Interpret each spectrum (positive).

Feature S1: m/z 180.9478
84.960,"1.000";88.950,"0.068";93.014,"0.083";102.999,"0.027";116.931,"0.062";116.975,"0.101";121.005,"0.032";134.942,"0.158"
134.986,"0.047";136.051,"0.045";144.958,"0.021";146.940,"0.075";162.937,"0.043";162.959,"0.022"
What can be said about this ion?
Likely inorganic or metal-containing ion. Estimated probability 0.80. Observed at 7.1 min.

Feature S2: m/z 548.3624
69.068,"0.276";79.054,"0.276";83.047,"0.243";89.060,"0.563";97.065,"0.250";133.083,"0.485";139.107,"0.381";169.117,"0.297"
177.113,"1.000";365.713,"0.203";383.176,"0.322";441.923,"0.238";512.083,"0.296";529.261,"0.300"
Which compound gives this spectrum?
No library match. No confident formula. Observed at 8.8 min.

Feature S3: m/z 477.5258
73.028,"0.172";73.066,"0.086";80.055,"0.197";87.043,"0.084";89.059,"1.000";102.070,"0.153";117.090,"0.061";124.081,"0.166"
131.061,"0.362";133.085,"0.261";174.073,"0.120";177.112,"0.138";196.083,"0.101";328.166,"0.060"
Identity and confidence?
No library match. No confident formula. Observed at 12.7 min.

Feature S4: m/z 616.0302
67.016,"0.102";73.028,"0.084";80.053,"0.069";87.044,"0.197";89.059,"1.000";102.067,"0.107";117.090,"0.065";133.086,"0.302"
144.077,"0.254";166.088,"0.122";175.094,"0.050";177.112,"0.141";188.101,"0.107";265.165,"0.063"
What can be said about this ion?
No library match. No confident formula. Observed at 12.8 min.

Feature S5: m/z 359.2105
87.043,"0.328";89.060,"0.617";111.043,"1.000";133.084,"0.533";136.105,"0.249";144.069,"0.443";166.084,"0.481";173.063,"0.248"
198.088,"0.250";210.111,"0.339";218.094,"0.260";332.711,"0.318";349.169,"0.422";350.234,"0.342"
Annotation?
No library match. No confident formula. Observed at 11.2 min.

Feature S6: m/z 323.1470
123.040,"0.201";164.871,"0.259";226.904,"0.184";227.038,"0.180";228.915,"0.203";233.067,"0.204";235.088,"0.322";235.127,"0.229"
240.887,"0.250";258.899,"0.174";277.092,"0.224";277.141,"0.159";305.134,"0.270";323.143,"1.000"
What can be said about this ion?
Ion formula probably C15H24NaO6+. The call may need more than this one scan. Much of the strong signal is not assigned to this ion. Observed at 9.2 min.

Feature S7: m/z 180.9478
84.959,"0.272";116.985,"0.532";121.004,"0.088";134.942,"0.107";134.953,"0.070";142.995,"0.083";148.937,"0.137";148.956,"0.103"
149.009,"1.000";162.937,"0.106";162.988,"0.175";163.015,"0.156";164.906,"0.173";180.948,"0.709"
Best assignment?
Likely inorganic or metal-containing ion. Estimated probability 0.80. Observed at 8.0 min.

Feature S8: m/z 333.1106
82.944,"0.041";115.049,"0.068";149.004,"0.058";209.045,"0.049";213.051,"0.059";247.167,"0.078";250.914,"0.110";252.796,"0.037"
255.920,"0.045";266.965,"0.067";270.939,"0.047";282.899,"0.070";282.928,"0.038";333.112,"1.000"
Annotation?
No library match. No confident formula. Observed at 8.5 min.

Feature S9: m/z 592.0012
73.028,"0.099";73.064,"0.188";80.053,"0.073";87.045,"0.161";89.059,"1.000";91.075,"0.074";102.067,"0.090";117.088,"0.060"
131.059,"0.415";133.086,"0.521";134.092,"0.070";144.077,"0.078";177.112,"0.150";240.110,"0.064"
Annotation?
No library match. No confident formula. Observed at 12.5 min.

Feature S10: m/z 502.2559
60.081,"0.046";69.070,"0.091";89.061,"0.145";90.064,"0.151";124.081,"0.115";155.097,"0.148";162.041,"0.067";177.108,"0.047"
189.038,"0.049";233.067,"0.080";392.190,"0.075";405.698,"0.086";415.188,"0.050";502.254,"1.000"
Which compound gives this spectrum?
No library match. No confident formula. Observed at 10.9 min.

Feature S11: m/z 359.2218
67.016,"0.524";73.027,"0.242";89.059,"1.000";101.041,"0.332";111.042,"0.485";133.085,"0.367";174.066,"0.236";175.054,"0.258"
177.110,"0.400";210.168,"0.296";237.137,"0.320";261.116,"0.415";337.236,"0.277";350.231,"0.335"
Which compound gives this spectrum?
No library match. No confident formula. Observed at 11.2 min.

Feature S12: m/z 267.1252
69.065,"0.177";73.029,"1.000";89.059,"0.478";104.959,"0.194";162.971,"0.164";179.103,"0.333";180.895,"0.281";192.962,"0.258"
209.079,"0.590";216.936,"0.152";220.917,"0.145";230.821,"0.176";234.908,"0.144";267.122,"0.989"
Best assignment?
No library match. No confident formula. Observed at 6.6 min.

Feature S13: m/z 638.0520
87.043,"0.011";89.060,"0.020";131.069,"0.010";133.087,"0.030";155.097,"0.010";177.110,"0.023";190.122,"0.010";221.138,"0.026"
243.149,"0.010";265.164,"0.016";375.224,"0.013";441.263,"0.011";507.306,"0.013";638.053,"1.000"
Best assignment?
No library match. No confident formula. Observed at 12.7 min.

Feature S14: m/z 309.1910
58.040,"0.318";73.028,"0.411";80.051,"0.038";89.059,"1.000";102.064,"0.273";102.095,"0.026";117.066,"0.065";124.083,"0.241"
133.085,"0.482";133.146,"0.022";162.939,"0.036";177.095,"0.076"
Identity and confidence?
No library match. Tentative formulas, best first: C15H25N4O3+ (score 0.37, explains 59%); C14H29O7+ (score 0.32, explains 43%). Observed at 11.6 min.

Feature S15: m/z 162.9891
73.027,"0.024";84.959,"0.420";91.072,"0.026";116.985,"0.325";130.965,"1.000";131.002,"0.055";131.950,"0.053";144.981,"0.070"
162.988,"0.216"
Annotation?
Likely inorganic or metal-containing ion. Estimated probability 0.80. Observed at 6.8 min.

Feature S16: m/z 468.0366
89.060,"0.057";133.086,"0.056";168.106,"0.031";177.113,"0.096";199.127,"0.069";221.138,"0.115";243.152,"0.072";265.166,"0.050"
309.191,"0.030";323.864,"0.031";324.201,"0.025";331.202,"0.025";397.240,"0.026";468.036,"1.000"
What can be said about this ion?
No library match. No confident formula. Observed at 12.8 min.

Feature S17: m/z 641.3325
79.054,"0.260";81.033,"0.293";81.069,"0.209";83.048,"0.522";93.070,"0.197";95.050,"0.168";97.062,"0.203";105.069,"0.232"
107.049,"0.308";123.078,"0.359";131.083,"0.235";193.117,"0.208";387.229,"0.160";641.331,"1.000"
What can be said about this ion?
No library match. No confident formula. Observed at 9.3 min.

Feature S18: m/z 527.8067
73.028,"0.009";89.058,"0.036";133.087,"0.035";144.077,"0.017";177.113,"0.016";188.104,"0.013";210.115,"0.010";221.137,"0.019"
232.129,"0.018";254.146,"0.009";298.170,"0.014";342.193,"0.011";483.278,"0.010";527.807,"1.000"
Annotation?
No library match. No confident formula. Observed at 11.2 min.

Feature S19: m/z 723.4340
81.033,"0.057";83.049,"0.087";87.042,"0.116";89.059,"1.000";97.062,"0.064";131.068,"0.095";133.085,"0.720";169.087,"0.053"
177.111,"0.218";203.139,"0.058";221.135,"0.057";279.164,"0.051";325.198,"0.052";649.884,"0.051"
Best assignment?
Ion formula probably C32H67O17+. This ion alone may not settle the call. Estimated probability 0.66. Observed at 10.1 min.
Assigned peaks: 81.033: C5H5O+ | 83.049: C5H7O+ | 89.059: C4H9O2+ | 133.085: C6H13O3+ | 177.111: C8H17O4+ | 325.198: C18H29O5+

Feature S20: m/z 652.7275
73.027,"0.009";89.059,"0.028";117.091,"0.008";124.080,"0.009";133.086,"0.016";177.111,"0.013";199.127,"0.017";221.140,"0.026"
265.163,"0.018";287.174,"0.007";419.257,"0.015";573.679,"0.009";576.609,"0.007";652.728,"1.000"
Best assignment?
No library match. No confident formula. Observed at 12.8 min.

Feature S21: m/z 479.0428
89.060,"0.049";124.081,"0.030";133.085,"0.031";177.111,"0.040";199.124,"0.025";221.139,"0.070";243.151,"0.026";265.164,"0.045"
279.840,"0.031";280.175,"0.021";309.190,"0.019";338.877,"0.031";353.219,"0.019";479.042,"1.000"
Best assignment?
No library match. No confident formula. Observed at 12.8 min.

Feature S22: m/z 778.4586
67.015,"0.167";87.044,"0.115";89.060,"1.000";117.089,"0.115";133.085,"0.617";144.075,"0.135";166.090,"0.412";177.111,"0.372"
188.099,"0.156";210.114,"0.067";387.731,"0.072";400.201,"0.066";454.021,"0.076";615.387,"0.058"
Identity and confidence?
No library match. No confident formula. Observed at 12.3 min.

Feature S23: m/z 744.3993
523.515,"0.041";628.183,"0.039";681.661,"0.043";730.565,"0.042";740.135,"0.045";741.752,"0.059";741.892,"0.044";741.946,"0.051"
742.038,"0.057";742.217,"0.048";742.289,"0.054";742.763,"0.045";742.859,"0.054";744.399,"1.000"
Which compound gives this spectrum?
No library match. No confident formula. Observed at 9.9 min.

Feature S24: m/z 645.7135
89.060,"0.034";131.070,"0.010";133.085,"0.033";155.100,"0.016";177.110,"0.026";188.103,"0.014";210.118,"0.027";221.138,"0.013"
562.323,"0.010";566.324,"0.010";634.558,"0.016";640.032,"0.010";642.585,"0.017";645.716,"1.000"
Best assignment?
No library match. No confident formula. Observed at 12.8 min.

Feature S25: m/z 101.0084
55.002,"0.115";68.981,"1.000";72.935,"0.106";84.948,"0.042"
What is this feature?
Likely inorganic or metal-containing ion. Estimated probability 0.80. Observed at 9.5 min.

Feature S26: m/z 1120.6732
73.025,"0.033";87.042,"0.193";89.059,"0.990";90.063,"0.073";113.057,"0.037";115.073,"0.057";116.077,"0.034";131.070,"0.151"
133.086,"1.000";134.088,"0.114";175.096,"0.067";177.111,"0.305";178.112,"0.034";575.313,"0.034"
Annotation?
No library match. No confident formula. Observed at 11.4 min.

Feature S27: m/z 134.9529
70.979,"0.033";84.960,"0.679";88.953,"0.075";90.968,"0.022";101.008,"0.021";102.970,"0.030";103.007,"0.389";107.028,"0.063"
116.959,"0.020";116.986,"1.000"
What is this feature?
Likely inorganic or metal-containing ion. Estimated probability 0.80. Observed at 5.9 min.

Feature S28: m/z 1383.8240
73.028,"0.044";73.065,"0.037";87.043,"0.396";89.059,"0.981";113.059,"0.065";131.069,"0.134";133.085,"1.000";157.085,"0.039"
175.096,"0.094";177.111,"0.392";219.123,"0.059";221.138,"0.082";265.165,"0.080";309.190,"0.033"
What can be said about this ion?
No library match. No confident formula. Observed at 12.0 min.

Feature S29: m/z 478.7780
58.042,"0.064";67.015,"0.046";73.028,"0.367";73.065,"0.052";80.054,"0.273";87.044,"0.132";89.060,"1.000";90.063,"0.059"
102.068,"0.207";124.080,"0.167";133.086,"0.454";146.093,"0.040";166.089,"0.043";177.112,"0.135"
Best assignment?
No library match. No confident formula. Observed at 12.7 min.

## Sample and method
Organism or sample type: Mus musculus
Mass spectrometer: 6545 Q-TOF LC/MS
Extract: chloroform-methanol-water (1:3:1)
Health: ARDS
Material: bronchoalveolar lavage fluid
Treatment: ARDS, engineered EVs (IL4)
Latitude and longitude as deposited: 40.00 N, 83.02 W
Dataset: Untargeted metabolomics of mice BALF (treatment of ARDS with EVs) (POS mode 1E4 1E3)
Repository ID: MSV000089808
